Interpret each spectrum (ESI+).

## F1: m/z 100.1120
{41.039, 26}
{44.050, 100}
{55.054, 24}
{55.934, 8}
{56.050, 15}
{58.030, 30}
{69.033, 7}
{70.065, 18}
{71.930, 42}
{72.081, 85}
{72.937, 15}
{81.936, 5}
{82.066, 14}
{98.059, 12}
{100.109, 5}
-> The ion is C6H14N+. A better scan would help confirm this.

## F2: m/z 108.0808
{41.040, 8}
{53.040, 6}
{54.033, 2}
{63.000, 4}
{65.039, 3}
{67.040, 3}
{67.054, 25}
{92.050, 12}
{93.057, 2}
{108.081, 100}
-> Tentative composition C7H10N+. The call may need more than this one scan.
Peak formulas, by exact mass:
54.033 C3H4N+ (C4H6 lost)
65.039 C5H5+ (C2H5N lost)
67.054 C5H7+ (C2H3N lost)
92.050 C6H6N+ (CH4 lost)
108.081 C7H10N+ precursor

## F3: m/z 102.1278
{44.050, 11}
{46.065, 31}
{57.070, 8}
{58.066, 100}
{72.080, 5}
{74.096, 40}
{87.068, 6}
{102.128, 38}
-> Likely Triethylamine, CCN(CC)CC (C6H15N, [M+H]+). Likely class: Organonitrogen compounds.
Peak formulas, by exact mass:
44.050 C2H6N+ (C4H10 lost)
46.065 C2H8N+ (C4H8 lost)
57.070 C4H9+ (C2H7N lost)
58.066 C3H8N+ (C3H8 lost)
72.080 C4H10N+ (C2H6 lost)
74.096 C4H12N+ (C2H4 lost)
102.128 C6H16N+ precursor
Ranked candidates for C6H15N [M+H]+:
Triethylamine, CCN(CC)CC, p=80%
not listed, p=20%

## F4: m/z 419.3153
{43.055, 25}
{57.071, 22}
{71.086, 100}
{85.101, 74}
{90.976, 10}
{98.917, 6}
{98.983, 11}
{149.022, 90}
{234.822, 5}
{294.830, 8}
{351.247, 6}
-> Tentative composition C26H43O4+. The call may need more than this one scan.
Peak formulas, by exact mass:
43.055 C3H7+
57.071 C4H9+
71.086 C5H11+
85.101 C6H13+
149.022 C8H5O3+

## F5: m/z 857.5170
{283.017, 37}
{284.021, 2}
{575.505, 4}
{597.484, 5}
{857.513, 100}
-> The ion is C43H79NaO13P+.

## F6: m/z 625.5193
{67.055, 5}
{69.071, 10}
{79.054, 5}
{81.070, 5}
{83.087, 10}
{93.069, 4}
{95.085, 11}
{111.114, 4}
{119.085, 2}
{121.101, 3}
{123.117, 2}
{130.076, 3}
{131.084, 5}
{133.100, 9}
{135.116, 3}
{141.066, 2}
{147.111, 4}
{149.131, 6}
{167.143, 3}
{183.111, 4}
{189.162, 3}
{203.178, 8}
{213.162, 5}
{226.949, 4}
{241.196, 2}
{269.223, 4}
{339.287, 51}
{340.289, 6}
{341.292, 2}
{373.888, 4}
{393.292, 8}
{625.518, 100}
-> Tentative composition C41H69O4+.

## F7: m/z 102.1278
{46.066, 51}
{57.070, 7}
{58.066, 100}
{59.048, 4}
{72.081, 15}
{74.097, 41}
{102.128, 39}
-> Tentatively Triethylamine, CCN(CC)CC (C6H15N, [M+H]+). The call may need more than this one scan.
Peak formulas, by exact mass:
46.066 C2H8N+ (C4H8 lost)
57.070 C4H9+ (C2H7N lost)
58.066 C3H8N+ (C3H8 lost)
72.081 C4H10N+ (C2H6 lost)
74.097 C4H12N+ (C2H4 lost)
102.128 C6H16N+ precursor
Ranked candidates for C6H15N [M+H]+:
Triethylamine, CCN(CC)CC, p=55%
not listed, p=45%

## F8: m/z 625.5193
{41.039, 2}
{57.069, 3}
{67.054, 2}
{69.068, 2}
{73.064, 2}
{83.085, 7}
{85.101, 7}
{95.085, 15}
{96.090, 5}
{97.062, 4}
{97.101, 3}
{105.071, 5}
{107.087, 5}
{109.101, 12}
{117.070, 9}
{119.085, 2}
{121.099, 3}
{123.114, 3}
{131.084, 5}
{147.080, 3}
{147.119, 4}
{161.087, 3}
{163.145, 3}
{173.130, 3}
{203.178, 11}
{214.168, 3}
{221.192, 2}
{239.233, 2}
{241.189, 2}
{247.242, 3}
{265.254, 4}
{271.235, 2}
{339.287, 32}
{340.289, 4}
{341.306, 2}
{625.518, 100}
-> Tentative composition C41H69O4+.
Peak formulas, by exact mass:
41.039 C3H5+
57.069 C4H9+
67.054 C5H7+
83.085 C6H11+
85.101 C6H13+
95.085 C7H11+
97.101 C7H13+
105.071 C8H9+
109.101 C8H13+
117.070 C9H9+
119.085 C9H11+
147.080 C10H11O+
203.178 C15H23+
247.242 C18H31+
625.518 C41H69O4+ precursor

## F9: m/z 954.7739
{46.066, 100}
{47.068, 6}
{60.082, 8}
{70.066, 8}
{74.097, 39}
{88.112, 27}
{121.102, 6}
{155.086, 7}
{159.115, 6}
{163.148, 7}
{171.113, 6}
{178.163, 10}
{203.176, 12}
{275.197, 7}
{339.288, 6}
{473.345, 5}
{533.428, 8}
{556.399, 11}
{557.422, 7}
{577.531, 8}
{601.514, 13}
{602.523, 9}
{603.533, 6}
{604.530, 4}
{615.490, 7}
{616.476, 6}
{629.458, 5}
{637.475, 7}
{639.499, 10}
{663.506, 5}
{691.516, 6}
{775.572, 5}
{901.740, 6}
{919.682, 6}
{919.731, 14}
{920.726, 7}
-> Low-mass fragments fit 171.113 C8H15N2O2+, 163.148 C12H19+, 155.086 C12H11+, 88.112 C5H14N+, 74.097 C4H12N+.

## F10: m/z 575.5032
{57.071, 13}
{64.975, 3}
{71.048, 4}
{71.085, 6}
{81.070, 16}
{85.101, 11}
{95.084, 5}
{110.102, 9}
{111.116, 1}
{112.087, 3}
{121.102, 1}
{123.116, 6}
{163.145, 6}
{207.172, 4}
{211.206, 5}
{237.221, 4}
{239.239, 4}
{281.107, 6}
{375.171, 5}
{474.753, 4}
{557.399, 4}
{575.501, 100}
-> Tentative composition C37H67O4+.

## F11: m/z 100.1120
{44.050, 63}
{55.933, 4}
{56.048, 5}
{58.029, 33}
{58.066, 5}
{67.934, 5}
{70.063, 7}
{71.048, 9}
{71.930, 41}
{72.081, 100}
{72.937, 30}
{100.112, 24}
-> Tentative composition C6H14N+. The call may need more than this one scan.
Peak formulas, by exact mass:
44.050 C2H6N+ (C4H8 lost)
56.048 C3H6N+ (C3H8 lost)
58.066 C3H8N+ (C3H6 lost)
72.081 C4H10N+ (C2H4 lost)
100.112 C6H14N+ precursor
Ranked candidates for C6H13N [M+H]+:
CC1CCCCN1, p=9%
Cyclohexylamine, NC1CCCCC1, p=5%
not listed, p=86%

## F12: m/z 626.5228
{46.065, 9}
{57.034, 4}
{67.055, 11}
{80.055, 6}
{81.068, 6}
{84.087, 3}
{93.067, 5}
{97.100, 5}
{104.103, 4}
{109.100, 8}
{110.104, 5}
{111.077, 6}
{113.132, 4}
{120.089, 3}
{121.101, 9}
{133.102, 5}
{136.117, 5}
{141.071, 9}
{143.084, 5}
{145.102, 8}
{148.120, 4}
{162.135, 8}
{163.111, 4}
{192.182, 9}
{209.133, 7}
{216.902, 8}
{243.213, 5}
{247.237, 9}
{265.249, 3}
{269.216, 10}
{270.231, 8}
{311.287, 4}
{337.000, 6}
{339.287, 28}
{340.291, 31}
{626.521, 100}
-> Low-mass fragments fit 163.111 C11H15O+, 121.101 C9H13+, 46.065 C2H8N+.

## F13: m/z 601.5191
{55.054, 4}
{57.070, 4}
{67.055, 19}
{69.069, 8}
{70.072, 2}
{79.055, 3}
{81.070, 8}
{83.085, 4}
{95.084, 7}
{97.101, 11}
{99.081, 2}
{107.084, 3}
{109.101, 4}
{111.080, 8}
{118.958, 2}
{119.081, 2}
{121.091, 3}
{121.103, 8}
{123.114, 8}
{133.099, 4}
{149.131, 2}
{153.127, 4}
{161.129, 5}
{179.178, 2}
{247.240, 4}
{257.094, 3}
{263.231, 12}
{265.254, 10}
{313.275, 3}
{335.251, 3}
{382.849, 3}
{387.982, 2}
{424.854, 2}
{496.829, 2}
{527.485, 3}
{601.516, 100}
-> Tentative composition C39H69O4+.

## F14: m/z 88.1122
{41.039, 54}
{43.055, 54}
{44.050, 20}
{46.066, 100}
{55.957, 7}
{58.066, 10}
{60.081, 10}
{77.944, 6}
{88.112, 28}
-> Tentative composition C5H14N+. The call may need more than this one scan.
Peak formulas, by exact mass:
41.039 C3H5+ (C2H9N lost)
43.055 C3H7+ (C2H7N lost)
46.066 C2H8N+ (C3H6 lost)
58.066 C3H8N+ (C2H6 lost)
60.081 C3H10N+ (C2H4 lost)
88.112 C5H14N+ precursor
Ranked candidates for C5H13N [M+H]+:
N-ethylpropan-1-amine, CCCNCC, p=10%
N,N-dimethylpropan-1-amine, CCCN(C)C, p=5%
N-ethylpropan-2-amine, CCNC(C)C, p=3%
not listed, p=82%

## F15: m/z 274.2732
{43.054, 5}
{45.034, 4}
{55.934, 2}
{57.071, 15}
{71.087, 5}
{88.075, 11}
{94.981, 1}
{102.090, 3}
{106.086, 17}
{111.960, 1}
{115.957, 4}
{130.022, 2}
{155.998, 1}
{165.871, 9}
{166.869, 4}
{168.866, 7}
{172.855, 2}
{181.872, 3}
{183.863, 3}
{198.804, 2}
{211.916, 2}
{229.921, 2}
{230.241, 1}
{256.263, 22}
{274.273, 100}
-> Mass differences fit H2O to 256.263. Low-mass fragments fit 106.086 C4H12NO2+, 88.075 C4H10NO+, 45.034 C2H5O+, 43.054 C3H7+.

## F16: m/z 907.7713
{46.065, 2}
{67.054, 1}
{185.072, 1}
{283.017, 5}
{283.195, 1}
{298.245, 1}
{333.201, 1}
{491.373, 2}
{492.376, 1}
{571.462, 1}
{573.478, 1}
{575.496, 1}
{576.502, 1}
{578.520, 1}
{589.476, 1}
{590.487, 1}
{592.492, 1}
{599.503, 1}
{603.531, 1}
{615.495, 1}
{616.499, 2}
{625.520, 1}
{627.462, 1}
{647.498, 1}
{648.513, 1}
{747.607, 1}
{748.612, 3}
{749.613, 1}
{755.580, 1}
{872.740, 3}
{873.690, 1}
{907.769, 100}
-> Tentative composition C57H104NaO6+. The call may need more than this one scan.

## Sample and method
Organism: Homo sapiens
Instrument: 6545 Q-TOF LC/MS
Study: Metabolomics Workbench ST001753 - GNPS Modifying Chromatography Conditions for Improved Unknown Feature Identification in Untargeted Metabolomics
